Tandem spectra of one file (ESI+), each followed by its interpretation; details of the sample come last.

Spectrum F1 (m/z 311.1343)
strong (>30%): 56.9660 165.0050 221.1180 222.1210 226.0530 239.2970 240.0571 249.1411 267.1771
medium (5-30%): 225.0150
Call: Likely siloxane background ion. This scan alone may not settle the call. (p = 0.93). tR 36.3 min.

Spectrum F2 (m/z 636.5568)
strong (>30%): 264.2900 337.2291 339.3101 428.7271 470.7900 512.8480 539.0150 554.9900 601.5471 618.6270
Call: Best ion formula, uncertain: C39H74NO5+. This scan alone may not settle the call. Much of the strong signal is not assigned to this ion. tR 36.3 min.

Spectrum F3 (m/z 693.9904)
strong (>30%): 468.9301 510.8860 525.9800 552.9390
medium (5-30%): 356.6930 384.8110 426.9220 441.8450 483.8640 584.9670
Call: Likely inorganic or metal-containing ion. (p = 0.65). tR 36.4 min.

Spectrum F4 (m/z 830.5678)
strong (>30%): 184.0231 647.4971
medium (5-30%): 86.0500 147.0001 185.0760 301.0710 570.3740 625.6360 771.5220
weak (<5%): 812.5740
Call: Best ion formula, uncertain: C46H82NNaO8P+. (p = 0.57). tR 36.4 min.

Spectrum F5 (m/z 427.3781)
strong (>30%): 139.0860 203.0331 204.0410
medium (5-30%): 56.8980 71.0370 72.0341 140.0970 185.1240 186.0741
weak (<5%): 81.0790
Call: Best ion formula, uncertain: C26H51O4+. tR 36.4 min.

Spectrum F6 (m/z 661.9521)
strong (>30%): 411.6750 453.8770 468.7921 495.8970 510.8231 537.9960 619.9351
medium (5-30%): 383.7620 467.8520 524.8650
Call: Likely inorganic or metal-containing ion. (p = 0.65). tR 36.4 min.

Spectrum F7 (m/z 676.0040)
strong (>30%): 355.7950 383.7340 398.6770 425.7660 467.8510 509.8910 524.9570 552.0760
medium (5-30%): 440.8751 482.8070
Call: Likely inorganic or metal-containing ion. (p = 0.65). tR 36.4 min.

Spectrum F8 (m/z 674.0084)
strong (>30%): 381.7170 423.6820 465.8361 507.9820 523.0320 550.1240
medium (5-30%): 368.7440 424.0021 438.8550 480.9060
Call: Likely inorganic or metal-containing ion. (p = 0.65). tR 36.4 min.

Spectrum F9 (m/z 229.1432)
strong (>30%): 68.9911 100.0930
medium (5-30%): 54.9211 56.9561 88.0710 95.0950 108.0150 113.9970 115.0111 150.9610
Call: Best ion formula, uncertain: C12H21O4+. Another ion of the same compound would help confirm this. Much of the strong signal is not assigned to this ion. tR 36.4 min.

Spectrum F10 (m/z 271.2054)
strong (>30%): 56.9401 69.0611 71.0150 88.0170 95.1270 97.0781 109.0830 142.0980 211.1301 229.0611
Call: Unknown. tR 36.4 min.

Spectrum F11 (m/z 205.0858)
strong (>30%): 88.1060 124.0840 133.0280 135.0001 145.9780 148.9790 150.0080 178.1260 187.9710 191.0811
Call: Best ion formula, uncertain: C12H13O3+. Much of the strong signal is not assigned to this ion. tR 36.4 min.

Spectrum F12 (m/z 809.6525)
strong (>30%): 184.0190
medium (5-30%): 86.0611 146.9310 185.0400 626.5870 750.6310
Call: Best ion formula, uncertain: C47H90N2O6P+. This scan alone may not settle the call. tR 36.4 min.

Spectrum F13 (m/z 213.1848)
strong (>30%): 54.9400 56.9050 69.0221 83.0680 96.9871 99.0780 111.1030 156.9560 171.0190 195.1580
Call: Best ion formula, uncertain: C13H25O2+. Much of the strong signal is not assigned to this ion. tR 36.4 min.

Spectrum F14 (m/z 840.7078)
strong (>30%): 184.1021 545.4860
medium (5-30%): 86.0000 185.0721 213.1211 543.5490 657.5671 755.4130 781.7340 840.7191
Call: Best ion formula, uncertain: C53H94NO6+. Much of the strong signal is not assigned to this ion. tR 36.4 min.

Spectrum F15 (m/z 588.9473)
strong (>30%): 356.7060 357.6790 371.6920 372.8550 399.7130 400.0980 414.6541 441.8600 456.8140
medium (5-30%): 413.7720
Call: Likely inorganic or metal-containing ion. (p = 0.65). tR 36.4 min.

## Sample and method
Organism: Homo sapiens
MS platform: Orbitrap Eclipse
Study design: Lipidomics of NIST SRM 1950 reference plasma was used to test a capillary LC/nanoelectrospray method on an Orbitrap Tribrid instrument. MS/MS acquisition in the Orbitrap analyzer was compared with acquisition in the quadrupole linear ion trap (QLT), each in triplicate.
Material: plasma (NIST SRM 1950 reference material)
Method: MS/MS in quadrupole linear ion trap
Data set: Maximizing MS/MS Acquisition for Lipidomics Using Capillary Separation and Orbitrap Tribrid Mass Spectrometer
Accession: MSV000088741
